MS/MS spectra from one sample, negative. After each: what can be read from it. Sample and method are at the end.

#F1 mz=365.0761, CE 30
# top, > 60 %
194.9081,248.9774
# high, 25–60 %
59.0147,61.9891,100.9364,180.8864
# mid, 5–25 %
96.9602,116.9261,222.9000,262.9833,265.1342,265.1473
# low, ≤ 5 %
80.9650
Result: Reads as inorganic or metal-containing ion. Confidence 0.80. Eluted at 685 s.

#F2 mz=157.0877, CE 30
# top, > 60 %
59.0144 [C2H3O2- (C6H10O lost)]
# mid, 5–25 %
61.0195,76.9697,94.9839,98.9505,138.9370
# low, ≤ 5 %
41.9999,79.9581,115.9241
Result: Likely formula C8H14O3 ([M-H]-, ion C8H13O3-). Confidence 0.70. The spectrum may be mixed. Eluted at 688 s.

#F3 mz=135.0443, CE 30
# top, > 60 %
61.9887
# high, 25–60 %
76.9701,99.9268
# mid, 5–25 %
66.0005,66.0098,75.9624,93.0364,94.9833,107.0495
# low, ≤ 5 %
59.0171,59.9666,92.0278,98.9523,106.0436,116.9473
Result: Tentative composition C8H7O2-. This scan alone may not settle the call. Some main peaks are unassigned, so the spectrum may be mixed. The spectrum may be mixed. Eluted at 678 s.

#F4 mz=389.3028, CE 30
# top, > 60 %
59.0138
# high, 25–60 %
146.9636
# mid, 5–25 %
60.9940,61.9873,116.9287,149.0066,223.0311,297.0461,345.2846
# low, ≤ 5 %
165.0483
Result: Fragments with one fitting formula: 59.0138 C2H3O2-. Candidate ion formulas, none certain: C25H41O3- 0.21. Eluted at 687 s.

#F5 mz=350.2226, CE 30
# top, > 60 %
265.1459 [C18H19NO-•]
# mid, 5–25 %
96.9604,350.2216 [C22H28N3O- (precursor)]
# low, ≤ 5 %
266.1490
Result: Tentative composition C22H28N3O-. Confidence 0.68. The spectrum may be mixed. Eluted at 692 s.

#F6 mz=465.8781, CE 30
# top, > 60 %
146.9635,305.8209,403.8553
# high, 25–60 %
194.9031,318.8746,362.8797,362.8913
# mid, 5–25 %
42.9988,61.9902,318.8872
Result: Reads as inorganic or metal-containing ion. This scan alone may not settle the call. Confidence 0.75. Eluted at 679 s.

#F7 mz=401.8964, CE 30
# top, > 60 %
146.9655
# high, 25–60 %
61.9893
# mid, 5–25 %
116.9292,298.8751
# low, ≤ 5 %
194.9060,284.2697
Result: Reads as inorganic or metal-containing ion. Confidence 0.80. Eluted at 680 s.

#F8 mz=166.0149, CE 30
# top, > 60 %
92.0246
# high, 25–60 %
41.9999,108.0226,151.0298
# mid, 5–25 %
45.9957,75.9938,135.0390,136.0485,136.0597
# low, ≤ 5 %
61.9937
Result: Likely formula C7H5NO4 ([M-H]-, ion C7H4NO4-). Some main peaks are unassigned, so the spectrum may be mixed. The spectrum may be mixed. Eluted at 676 s.

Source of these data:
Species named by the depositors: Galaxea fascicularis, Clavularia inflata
Acquired on: ABI Sciex 6600 TripleTOF
Time: 72 h
Material: whole coral holobiont
Treatment: control (27 °C)
Method: HILIC, negative mode
Sample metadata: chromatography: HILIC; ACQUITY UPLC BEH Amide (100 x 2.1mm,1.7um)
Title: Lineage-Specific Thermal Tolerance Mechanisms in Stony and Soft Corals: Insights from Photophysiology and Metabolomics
